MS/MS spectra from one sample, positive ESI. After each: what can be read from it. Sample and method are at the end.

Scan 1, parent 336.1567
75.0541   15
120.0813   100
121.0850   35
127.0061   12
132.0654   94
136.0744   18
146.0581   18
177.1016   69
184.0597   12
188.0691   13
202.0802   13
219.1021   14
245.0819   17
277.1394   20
C16H22N3O5+; most likely C16H21N3O5 as [M+H]+. No structure assigned. This scan alone may not settle the call. Retention 127 s.
Assigned peaks: 120.0813 = C8H10N+; 132.0654 = C5H10NO3+; 177.1016 = C10H13N2O+; 184.0597 = C8H10NO4+; 219.1021 = C13H15O3+; 245.0819 = C14H13O4+ (loss of C2H9N3O)

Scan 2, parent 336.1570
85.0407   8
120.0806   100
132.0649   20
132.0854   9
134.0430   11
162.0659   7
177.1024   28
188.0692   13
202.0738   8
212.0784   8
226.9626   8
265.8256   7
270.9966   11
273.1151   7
C16H22N3O5+; most likely C16H21N3O5 as [M+H]+. No structure assigned. This scan alone may not settle the call. Retention 128 s.
Assigned peaks: 120.0806 = C8H10N+; 132.0649 = C5H10NO3+; 162.0659 = C8H8N3O+; 177.1024 = C10H13N2O+

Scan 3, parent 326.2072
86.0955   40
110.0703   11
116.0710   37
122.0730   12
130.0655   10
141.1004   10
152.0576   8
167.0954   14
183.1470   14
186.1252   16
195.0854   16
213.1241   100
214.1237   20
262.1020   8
Ion formula probably C16H28N3O4+. Retention 132 s.
Assigned peaks: 86.0955 = C5H12N+; 110.0703 = C5H8N3+; 116.0710 = C5H10NO2+; 122.0730 = C8H10O+•; 130.0655 = C9H8N+; 213.1241 = C10H17N2O3+; 214.1237 = C14H16NO+
Structure candidates for C16H27N3O4 [M+H]+, most likely first: Ile-Pro-Pro, CCC(C)C(N)C(=O)N1CCCC1C(=O)N1CCCC1C(=O)O: 39%; Leu-Pro-Pro, CC(C)CC(N)C(=O)N1CCCC1C(=O)N1CCCC1C(=O)O: 11%; something else: 50%

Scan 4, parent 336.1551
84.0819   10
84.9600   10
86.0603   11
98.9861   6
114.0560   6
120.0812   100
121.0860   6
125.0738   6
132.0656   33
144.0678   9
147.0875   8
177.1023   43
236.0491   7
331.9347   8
C16H22N3O5+; most likely C16H21N3O5 as [M+H]+. No structure assigned. Retention 132 s.
Assigned peaks: 86.0603 = C4H8NO+; 120.0812 = C8H10N+; 132.0656 = C5H10NO3+; 177.1023 = C10H13N2O+
Structure candidates for C16H21N3O5 [M+H]+, most likely first: NC(Cc1ccccc1)C(=O)NCC(=O)N1CC(O)CC1C(=O)O (in silico): 10%; CC(=O)NC(C)C(=O)NCC(=O)NC(Cc1ccccc1)C(=O)O (in silico): 3%; something else: 87%

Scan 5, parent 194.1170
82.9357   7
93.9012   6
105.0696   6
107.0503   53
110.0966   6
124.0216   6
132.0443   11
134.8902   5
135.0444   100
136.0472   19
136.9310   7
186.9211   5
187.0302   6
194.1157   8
Ion formula C11H16NO2+; adduct and structure open. This scan alone may not settle the call. Retention 132 s.
Assigned peaks: 105.0696 = C8H9+ (loss of C3H7NO2); 110.0966 = C7H12N+ (loss of C4H4O2); 132.0443 = C8H6NO+ (loss of C3H10O); 135.0444 = C8H7O2+ (loss of C3H9N); 194.1157 = precursor
Structure candidates, most likely first: (4-carboxyphenyl)methyl-trimethylazanium, C[N+](C)(C)Cc1ccc(C(=O)O)cc1 as [M]+: 13%; 2-phenyl-2-(trimethylazaniumyl)acetate, C[N+](C)(C)C(C(=O)[O-])c1ccccc1 as [M+H]+: 3%; C[N+](C)(C)CC(=O)c1ccc(O)cc1 as [M]+ (in silico): 3%; something else: 81%

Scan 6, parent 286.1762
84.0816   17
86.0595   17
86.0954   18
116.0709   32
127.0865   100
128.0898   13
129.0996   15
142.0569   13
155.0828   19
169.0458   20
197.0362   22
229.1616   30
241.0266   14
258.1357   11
C13H24N3O4+; most likely C13H23N3O4 as [M+H]+. No structure assigned. Retention 133 s.

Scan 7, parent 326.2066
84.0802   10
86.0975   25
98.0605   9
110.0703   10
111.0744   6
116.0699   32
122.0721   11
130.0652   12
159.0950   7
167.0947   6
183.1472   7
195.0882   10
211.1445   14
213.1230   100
Tentatively Ile-Pro-Pro, CCC(C)C(N)C(=O)N1CCCC1C(=O)N1CCCC1C(=O)O or a related isomer (C16H27N3O4, [M+H]+). Class: Polypeptides. Retention 134 s.
Assigned peaks: 84.0802 = C5H10N+; 98.0605 = C5H8NO+; 110.0703 = C5H8N3+; 116.0699 = C5H10NO2+; 122.0721 = C6H8N3+; 130.0652 = C9H8N+; 195.0882 = C10H13NO3+•; 211.1445 = C11H19N2O2+; 213.1230 = C10H17N2O3+
Structure candidates for C16H27N3O4 [M+H]+, most likely first: Leu-Pro-Pro, CC(C)CC(N)C(=O)N1CCCC1C(=O)N1CCCC1C(=O)O: 30%; Ile-Pro-Pro, CCC(C)C(N)C(=O)N1CCCC1C(=O)N1CCCC1C(=O)O: 30%; something else: 40%

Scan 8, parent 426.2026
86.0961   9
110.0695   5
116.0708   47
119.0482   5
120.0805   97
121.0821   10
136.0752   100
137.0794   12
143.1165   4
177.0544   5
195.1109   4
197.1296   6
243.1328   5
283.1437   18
Likely Phe-Tyr-Pro, NC(Cc1ccccc1)C(=O)NC(Cc1ccc(O)cc1)C(=O)N1CCCC1C(=O)O or a close isomer (C23H27N3O5, [M+H]+). Class: Carboxylic acids and derivatives. Retention 150 s.
Assigned peaks: 86.0961 = C5H12N+; 116.0708 = C5H10NO2+; 119.0482 = C8H7O+; 120.0805 = C8H10N+; 136.0752 = C8H10NO+; 177.0544 = C10H9O3+; 197.1296 = C10H17N2O2+; 243.1328 = C11H19N2O4+; 283.1437 = C17H19N2O2+
Structure candidates for C23H27N3O5 [M+H]+, most likely first: Phe-Tyr-Pro, NC(Cc1ccccc1)C(=O)NC(Cc1ccc(O)cc1)C(=O)N1CCCC1C(=O)O: 73%; Tyr-Phe-Pro, NC(Cc1ccc(O)cc1)C(=O)NC(Cc1ccccc1)C(=O)N1CCCC1C(=O)O: 3%; something else: 24%

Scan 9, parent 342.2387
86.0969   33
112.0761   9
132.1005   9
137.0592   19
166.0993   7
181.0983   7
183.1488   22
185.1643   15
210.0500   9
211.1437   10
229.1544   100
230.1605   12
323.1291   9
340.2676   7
C17H32N3O4+; most likely C17H31N3O4 as [M+H]+. No structure assigned. Class: Carboxylic acids and derivatives. Retention 155 s.
Assigned peaks: 86.0969 = C5H12N+; 112.0761 = C6H10NO+; 137.0592 = C8H9O2+; 183.1488 = C10H19N2O+; 185.1643 = C10H21N2O+; 211.1437 = C11H19N2O2+; 229.1544 = C11H21N2O3+
Structure candidates for C17H31N3O4 [M+H]+, most likely first: diprotin A, CCC(C)C(N)C(=O)N1CCCC1C(=O)NC(C(=O)O)C(C)CC: 20%; CCC(C)C(N)C(=O)N1CCC(C(=O)NC(C(=O)O)C(C)C)CC1: 5%; Leu-Pro-Ile, CCC(C)C(NC(=O)C1CCCN1C(=O)C(N)CC(C)C)C(=O)O: 4%; something else: 71%

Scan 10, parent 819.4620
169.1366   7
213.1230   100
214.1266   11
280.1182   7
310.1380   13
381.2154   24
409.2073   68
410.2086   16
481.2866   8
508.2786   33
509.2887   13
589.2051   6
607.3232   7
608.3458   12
Ion formula probably C39H63N8O11+. Retention 165 s.
Assigned peaks: 213.1230 = C10H17N2O3+

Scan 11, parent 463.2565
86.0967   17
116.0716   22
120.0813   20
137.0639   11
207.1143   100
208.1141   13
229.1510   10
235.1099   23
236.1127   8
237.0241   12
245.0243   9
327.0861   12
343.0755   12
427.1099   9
Ion formula C23H35N4O6+; adduct and structure open. This scan alone may not settle the call. Retention 165 s.

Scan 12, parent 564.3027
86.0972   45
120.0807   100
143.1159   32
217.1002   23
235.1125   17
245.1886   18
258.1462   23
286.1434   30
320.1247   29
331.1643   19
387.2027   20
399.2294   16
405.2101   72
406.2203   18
Ion formula probably C27H42N5O8+. Retention 168 s.
Assigned peaks: 86.0972 = C5H12N+; 120.0807 = C8H10N+; 217.1002 = C17H13+; 235.1125 = C17H15O+; 286.1434 = C17H20NO3+; 320.1247 = C15H18N3O5+; 331.1643 = C18H23N2O4+; 399.2294 = C23H31N2O4+; 405.2101 = C17H31N3O8+•

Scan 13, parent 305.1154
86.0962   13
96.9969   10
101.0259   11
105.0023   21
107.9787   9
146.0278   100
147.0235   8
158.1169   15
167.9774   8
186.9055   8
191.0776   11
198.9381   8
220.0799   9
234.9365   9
C12H21N2O5S+; most likely C12H20N2O5S as [M+H]+. No structure assigned. This scan alone may not settle the call. Retention 170 s.
Assigned peaks: 86.0962 = C5H12N+; 146.0278 = C5H8NO2S+; 158.1169 = C8H16NO2+

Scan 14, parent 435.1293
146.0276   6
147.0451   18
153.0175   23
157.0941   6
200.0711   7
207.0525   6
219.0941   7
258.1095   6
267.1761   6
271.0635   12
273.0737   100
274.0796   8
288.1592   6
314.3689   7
Ion formula C21H23O10+; adduct and structure open. Retention 173 s.

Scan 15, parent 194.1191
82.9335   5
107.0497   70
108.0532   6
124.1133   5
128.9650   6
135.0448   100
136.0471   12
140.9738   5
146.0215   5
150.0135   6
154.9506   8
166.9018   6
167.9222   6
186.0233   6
Neutral losses: C3H9N to 135.0448. By mass alone: 107.0497 C7H7O+. Retention 174 s.

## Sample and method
Source: Parabacteroides merdae
Acquired on: maXis
Study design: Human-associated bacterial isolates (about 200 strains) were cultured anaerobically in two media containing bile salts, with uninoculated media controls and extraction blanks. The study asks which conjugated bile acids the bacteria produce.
Run details: strain: Parabacteroides merdae CL03T12C32; time: 72 h anaerobic incubation; extract: methanol; medium: fecal culture medium with bile salts; method: polar C18 reverse phase, positive ESI, maXis Q-ToF; material: bacterial culture
Dataset: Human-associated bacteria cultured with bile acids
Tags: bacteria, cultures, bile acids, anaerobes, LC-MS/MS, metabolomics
